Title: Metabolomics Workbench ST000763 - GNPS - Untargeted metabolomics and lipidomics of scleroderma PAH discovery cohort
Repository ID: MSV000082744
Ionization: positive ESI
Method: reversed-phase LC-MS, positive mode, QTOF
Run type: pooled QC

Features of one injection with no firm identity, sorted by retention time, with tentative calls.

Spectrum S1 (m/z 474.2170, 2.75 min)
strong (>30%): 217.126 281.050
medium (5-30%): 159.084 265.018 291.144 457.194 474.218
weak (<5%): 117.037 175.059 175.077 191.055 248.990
Reads as siloxane background ion.

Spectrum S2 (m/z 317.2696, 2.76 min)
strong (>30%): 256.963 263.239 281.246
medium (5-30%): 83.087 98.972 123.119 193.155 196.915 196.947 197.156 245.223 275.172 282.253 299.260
The ion is C18H37O4+. This scan alone may not settle the call.

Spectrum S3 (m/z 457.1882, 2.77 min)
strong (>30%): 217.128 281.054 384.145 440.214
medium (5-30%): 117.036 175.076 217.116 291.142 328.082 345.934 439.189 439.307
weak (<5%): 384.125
Reads as siloxane background ion. This scan alone may not settle the call.

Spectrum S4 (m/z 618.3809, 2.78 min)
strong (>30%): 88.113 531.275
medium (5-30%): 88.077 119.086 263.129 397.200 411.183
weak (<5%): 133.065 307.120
Small ions: 119.086 C9H11+, 88.113 C5H14N+, 88.077 C4H10NO+. Ranked ion formulas (unconfirmed): C38H52NO6+ 0.11.

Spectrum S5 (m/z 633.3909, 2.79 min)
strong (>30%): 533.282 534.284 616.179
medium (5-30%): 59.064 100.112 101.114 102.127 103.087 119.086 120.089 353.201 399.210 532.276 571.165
Small ions: 119.086 C9H11+, 103.087 C4H11N2O+, 102.127 C6H16N+, 100.112 C6H14N+.

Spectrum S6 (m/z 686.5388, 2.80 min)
strong (>30%): 686.539 [C35H76NO11+ precursor]
medium (5-30%): 669.512 [C35H73O11+ loss of NH3]
weak (<5%): 89.060 [C4H9O2+] 133.084 299.296 [C19H39O2+] 343.317 519.429 627.353 633.496 [C35H69O9+ loss of 2 H2O + NH3] 650.393 650.428 650.476 651.518 669.332
Tentative composition C35H76NO11+. This scan alone may not settle the call.
Possible structures for C35H72O11 [M+NH4]+ (probability): 0.35 CCCCCCCCCCCCCCCOCCOCCOCCOCCOCCOCCOCCOCCOCCOCCO; 0.65 not listed

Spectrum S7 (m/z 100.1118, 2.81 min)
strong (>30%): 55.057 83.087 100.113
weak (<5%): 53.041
The ion is C6H14N+. This scan alone may not settle the call.

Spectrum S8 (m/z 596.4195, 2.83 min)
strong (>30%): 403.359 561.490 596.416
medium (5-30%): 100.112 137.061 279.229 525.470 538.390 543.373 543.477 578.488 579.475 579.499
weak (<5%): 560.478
Tentative composition C33H58NO8+.

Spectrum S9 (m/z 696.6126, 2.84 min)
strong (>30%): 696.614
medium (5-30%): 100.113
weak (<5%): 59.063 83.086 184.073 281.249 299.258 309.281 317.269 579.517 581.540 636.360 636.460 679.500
Small ions: 100.113 C6H14N+, 83.086 C6H11+.

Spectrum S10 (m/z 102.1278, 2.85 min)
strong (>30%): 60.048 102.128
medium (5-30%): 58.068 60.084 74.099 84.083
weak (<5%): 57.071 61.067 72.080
Tentative composition C6H16N+.

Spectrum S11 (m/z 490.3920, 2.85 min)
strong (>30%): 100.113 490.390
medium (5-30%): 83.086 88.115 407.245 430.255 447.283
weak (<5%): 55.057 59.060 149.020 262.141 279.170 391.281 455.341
Tentative composition C30H52NO4+. This scan alone may not settle the call.

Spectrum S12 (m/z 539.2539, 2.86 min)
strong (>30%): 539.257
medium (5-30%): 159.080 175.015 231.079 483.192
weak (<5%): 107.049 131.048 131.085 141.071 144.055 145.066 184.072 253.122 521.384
Neutral losses: C4H8 to 483.192. Small ions: 144.055 C8H6N3+, 141.071 C11H9+, 107.049 C7H7O+.

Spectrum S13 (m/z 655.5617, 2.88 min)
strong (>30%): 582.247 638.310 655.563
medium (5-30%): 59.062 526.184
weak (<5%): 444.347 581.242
Tentative composition C38H75N2O6+. Another ion of the same compound would help confirm this. Much of the strong signal is not assigned to this ion.

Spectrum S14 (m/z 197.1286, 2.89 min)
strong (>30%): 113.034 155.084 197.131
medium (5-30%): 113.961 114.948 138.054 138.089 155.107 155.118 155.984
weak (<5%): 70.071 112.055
Neutral losses: C2H2O to 155.118. Small ions: 113.034 C4H5N2O2+.

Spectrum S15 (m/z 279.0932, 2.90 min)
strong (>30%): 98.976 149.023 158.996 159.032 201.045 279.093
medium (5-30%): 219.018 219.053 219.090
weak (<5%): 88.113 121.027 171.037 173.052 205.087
The ion is C18H16OP+. Much of the strong signal is not assigned to this ion.

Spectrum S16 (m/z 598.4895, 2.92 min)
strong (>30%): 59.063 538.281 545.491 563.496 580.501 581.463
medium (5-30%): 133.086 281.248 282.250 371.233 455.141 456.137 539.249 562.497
Tentative composition C31H68NO9+. This scan alone may not settle the call.

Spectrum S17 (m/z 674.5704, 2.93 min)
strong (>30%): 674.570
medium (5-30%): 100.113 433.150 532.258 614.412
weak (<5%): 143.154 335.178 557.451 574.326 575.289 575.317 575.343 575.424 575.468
Tentative composition C42H76NO5+. This scan alone may not settle the call.

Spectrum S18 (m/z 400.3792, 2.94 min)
strong (>30%): 311.295 [C20H39O2+ loss of C4H11NO] 400.379 [C24H50NO3+ precursor]
medium (5-30%): 88.113 [C5H14N+]
weak (<5%): 88.077 [C4H10NO+] 365.341
Tentative composition C24H50NO3+.
Possible structures for C24H50NO3 [M]+ (probability): 0.14 2-hydroxyethyl-dimethyl-(2-octadecanoyloxyethyl)azanium, CCCCCCCCCCCCCCCCCC(=O)OCC[N+](C)(C)CCO; 0.86 not listed

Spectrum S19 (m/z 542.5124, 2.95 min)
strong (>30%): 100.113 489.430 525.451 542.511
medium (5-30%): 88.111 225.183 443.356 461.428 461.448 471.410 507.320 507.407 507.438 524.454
Small ions: 88.111 C5H14N+.

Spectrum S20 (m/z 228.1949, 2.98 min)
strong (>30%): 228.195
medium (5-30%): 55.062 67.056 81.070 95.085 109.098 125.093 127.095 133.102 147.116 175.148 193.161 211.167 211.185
The ion is C13H26NO2+. This scan alone may not settle the call.

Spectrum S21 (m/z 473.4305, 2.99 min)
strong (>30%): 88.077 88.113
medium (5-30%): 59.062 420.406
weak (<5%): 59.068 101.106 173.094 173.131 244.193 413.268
Ranked ion formulas (unconfirmed): C27H57N2O4+ 0.59. Under C27H57N2O4+: peaks explained: 88.113 C5H14N+, 88.077 C4H10NO+.

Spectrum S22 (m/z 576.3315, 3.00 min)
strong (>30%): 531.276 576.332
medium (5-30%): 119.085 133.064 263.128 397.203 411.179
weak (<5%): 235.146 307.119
Neutral losses: C2H7N to 531.276. Ranked ion formulas (unconfirmed): C35H46NO6+ 0.54. Under C35H46NO6+: peaks explained: 531.276 C33H39O6+, 411.179 C24H27O6+, 397.203 C24H29O5+, 307.119 C16H19O6+, 263.128 C15H19O4+, 133.064 C9H9O+, 119.085 C9H11+.

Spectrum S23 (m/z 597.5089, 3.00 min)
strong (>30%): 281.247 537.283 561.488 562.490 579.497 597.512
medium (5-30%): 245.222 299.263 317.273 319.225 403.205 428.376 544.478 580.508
Tentative composition C36H69O6+. This scan alone may not settle the call.

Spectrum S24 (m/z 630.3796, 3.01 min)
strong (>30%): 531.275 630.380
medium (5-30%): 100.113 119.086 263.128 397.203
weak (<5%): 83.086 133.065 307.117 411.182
Small ions: 119.086 C9H11+, 100.113 C6H14N+. Ranked ion formulas (unconfirmed): C39H52NO6+ 0.43.

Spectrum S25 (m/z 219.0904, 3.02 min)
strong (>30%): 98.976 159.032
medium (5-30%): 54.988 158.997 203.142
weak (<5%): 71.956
Reads as metal adduct ion.

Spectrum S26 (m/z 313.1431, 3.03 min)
strong (>30%): 91.056 149.023 [C8H5O3+ loss of C11H16O] 205.085 [C12H13O3+ loss of C7H8O] 313.143 [C19H21O4+ precursor]
weak (<5%): 65.039 100.112 121.030 271.175 271.943
Likely Benzyl butyl phthalate, CCCCOC(=O)c1ccccc1C(=O)OCc1ccccc1 or a close isomer (C19H20O4, [M+H]+). Likely class: Benzene and substituted derivatives. This scan alone may not settle the call.
Possible structures for C19H20O4 [M+H]+ (probability): 0.78 Benzyl butyl phthalate, CCCCOC(=O)c1ccccc1C(=O)OCc1ccccc1; 0.22 not listed

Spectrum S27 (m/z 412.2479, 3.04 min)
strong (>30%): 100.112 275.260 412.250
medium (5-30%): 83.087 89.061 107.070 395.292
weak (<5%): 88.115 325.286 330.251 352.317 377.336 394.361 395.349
Ranked ion formulas (unconfirmed): C25H34NO4+ 0.76. The first would be C25H33NO4 as [M+H]+. Under C25H34NO4+: fragments: 107.070 C4H11O3+, 100.112 C6H14N+.

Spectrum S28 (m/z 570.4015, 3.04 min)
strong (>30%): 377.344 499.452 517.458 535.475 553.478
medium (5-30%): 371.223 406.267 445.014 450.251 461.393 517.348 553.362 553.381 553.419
The ion is C31H56NO8+. This scan alone may not settle the call.

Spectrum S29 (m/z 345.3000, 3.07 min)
strong (>30%): 327.289 [C20H39O3+ loss of H2O] 345.301 [C20H41O4+ precursor]
medium (5-30%): 57.072 71.087 95.086 [C7H11+] 253.252 [C17H33O+ loss of C3H8O3] 271.260 328.084
weak (<5%): 81.070 83.089 85.103 97.102 109.099 123.116
Likely formula C20H40O4 ([M+H]+, ion C20H41O4+). This scan alone may not settle the call.
